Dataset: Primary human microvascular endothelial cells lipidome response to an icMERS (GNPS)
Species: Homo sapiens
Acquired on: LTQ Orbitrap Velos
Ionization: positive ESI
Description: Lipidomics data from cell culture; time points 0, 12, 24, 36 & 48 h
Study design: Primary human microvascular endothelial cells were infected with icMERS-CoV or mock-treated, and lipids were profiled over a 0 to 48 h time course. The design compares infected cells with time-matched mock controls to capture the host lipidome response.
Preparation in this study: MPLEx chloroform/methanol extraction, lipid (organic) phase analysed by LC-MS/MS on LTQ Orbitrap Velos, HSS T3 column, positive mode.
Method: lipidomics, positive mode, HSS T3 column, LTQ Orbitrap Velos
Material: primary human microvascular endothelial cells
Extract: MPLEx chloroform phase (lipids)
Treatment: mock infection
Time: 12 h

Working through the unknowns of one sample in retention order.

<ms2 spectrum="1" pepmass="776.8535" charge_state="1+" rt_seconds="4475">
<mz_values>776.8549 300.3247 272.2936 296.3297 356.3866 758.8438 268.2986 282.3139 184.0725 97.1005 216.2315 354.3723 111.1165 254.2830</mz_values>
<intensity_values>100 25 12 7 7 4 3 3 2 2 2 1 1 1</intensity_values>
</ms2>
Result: Fragments with one fitting formula: 111.1165 C8H15+, 97.1005 C7H13+.

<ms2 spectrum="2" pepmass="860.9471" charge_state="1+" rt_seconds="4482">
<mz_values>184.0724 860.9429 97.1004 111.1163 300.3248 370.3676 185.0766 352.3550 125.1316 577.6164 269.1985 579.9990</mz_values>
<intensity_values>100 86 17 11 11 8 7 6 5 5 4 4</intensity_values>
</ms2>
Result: Fragments with one fitting formula: 125.1316 C9H17+, 111.1163 C8H15+, 97.1004 C7H13+.

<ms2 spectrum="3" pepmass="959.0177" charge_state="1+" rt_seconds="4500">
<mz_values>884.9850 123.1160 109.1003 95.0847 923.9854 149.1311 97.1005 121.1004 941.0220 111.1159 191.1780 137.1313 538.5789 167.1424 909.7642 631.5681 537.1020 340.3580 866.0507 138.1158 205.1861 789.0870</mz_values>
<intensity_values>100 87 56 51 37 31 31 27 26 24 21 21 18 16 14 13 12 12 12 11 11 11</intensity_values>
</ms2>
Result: Fragments with one fitting formula: 167.1424 C11H19O+, 149.1311 C11H17+, 137.1313 C10H17+, 123.1160 C9H15+, 121.1004 C9H13+, 111.1159 C8H15+, 109.1003 C8H13+, 97.1005 C7H13+, 95.0847 C7H11+.

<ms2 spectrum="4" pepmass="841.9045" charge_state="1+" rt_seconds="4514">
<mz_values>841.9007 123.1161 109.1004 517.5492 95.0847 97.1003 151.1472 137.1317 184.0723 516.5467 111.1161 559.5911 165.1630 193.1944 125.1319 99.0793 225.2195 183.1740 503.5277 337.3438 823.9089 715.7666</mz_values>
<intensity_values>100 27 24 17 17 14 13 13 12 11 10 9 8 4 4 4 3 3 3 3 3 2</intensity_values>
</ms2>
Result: Fragments with one fitting formula: 165.1630 C12H21+, 151.1472 C11H19+, 137.1317 C10H17+, 125.1319 C9H17+, 123.1161 C9H15+, 111.1161 C8H15+, 109.1004 C8H13+, 97.1003 C7H13+, 95.0847 C7H11+.

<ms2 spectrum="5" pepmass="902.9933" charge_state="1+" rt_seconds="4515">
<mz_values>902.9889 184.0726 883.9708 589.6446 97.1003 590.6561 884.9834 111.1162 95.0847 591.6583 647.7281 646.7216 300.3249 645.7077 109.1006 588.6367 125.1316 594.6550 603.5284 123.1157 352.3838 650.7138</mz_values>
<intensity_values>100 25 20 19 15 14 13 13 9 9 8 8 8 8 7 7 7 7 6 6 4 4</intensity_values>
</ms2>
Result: Fragments with one fitting formula: 125.1316 C9H17+, 123.1157 C9H15+, 111.1162 C8H15+, 109.1006 C8H13+, 97.1003 C7H13+, 95.0847 C7H11+.

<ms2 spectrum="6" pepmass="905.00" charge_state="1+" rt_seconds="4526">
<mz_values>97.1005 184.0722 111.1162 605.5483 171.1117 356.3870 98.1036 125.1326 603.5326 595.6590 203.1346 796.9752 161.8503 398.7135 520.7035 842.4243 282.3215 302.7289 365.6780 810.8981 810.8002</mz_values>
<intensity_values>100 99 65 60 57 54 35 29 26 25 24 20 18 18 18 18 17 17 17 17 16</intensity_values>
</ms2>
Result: Fragments with one fitting formula: 125.1326 C9H17+, 111.1162 C8H15+, 97.1005 C7H13+.

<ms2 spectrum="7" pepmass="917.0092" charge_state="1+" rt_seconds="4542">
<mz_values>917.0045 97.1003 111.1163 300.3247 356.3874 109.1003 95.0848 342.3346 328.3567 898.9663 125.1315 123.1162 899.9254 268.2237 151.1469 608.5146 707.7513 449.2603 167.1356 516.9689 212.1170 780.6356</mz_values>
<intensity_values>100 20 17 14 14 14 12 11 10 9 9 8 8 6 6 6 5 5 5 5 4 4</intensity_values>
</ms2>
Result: Fragments with one fitting formula: 151.1469 C11H19+, 125.1315 C9H17+, 123.1162 C9H15+, 111.1163 C8H15+, 109.1003 C8H13+, 97.1003 C7H13+, 95.0848 C7H11+.

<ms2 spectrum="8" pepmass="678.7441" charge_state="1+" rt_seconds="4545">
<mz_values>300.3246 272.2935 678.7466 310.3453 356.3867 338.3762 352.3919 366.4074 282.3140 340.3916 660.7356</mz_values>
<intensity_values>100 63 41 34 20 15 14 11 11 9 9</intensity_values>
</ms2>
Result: Unknown.

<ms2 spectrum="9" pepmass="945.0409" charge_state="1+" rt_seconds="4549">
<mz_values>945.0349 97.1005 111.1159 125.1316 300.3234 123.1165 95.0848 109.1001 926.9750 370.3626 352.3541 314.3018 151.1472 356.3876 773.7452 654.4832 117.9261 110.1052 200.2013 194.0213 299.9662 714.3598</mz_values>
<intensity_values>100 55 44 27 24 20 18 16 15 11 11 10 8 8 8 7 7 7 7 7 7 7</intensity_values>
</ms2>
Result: Fragments with one fitting formula: 151.1472 C11H19+, 125.1316 C9H17+, 123.1165 C9H15+, 111.1159 C8H15+, 109.1001 C8H13+, 97.1005 C7H13+, 95.0848 C7H11+.

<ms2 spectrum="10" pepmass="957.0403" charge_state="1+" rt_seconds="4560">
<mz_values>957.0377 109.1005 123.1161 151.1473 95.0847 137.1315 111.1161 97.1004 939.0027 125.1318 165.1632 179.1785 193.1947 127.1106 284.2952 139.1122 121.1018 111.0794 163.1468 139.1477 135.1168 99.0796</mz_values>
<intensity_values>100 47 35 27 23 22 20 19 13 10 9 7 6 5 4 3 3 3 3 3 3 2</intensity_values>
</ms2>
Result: Fragments with one fitting formula: 165.1632 C12H21+, 163.1468 C12H19+, 151.1473 C11H19+, 139.1477 C10H19+, 137.1315 C10H17+, 135.1168 C10H15+, 125.1318 C9H17+, 123.1161 C9H15+, 111.1161 C8H15+, 109.1005 C8H13+, 97.1004 C7H13+, 95.0847 C7H11+.

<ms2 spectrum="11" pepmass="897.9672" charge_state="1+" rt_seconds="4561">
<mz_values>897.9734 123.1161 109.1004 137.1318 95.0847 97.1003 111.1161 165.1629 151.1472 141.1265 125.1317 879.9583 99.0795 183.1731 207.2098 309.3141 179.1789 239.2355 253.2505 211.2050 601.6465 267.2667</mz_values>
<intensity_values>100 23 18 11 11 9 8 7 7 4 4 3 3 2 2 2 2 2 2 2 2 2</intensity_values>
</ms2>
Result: Fragments with one fitting formula: 165.1629 C12H21+, 151.1472 C11H19+, 137.1318 C10H17+, 125.1317 C9H17+, 123.1161 C9H15+, 111.1161 C8H15+, 109.1004 C8H13+, 97.1003 C7H13+, 95.0847 C7H11+.

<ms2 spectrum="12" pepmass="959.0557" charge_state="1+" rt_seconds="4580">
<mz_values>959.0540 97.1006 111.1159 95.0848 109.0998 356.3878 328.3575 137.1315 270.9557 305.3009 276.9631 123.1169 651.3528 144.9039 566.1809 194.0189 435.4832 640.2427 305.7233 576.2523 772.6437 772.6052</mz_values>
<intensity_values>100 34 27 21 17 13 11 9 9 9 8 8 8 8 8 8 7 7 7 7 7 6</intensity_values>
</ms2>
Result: Fragments with one fitting formula: 137.1315 C10H17+, 123.1169 C9H15+, 111.1159 C8H15+, 109.0998 C8H13+, 97.1006 C7H13+, 95.0848 C7H11+.

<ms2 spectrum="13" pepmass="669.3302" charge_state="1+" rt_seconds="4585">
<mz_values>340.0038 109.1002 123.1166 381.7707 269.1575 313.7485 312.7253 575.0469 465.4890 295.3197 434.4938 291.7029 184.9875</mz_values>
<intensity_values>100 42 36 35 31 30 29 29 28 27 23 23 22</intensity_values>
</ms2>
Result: Fragments with one fitting formula: 123.1166 C9H15+, 109.1002 C8H13+.

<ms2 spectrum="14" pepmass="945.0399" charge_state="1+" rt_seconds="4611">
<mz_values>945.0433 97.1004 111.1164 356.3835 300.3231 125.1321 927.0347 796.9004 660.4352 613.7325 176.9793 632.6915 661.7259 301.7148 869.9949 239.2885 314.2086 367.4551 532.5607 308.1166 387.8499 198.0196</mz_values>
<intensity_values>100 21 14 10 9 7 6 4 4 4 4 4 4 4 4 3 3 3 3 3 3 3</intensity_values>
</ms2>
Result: Fragments with one fitting formula: 125.1321 C9H17+, 111.1164 C8H15+, 97.1004 C7H13+.

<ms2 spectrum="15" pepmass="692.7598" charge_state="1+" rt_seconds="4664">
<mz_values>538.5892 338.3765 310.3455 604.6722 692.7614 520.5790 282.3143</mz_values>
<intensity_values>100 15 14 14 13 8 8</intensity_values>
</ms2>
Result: Reads as inorganic or metal-containing ion. A better scan would help confirm this. Estimated probability 0.78.

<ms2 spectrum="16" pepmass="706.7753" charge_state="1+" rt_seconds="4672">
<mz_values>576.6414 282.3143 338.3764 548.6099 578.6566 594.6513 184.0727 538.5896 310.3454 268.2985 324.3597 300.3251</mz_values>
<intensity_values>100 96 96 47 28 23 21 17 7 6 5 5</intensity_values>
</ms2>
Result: No confident match or formula.

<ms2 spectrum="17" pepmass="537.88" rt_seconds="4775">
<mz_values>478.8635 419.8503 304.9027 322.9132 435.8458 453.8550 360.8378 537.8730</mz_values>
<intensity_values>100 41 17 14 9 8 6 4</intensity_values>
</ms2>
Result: Reads as inorganic or metal-containing ion. Estimated probability 0.80.

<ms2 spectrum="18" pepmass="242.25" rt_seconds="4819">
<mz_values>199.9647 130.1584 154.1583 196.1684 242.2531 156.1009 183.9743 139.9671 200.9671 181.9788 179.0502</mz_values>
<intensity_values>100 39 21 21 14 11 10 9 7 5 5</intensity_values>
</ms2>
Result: Not annotated.

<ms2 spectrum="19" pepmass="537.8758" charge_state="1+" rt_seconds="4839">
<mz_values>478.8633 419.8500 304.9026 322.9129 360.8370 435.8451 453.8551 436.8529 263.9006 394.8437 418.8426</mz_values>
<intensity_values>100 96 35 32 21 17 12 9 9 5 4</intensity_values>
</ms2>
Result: Reads as inorganic or metal-containing ion. Estimated probability 0.80.

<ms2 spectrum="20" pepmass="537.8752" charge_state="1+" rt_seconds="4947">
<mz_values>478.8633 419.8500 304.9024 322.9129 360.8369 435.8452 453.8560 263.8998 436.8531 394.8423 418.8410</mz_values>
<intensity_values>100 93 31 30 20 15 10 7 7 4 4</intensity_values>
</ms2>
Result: Reads as inorganic or metal-containing ion. Estimated probability 0.80.

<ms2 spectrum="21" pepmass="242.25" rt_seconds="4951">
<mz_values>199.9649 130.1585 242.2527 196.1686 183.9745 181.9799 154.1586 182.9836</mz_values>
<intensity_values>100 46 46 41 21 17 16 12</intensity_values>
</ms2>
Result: Unassigned.

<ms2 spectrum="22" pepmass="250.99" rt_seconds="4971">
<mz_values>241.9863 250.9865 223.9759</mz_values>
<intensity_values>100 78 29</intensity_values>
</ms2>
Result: Reads as inorganic or metal-containing ion. Estimated probability 0.80.
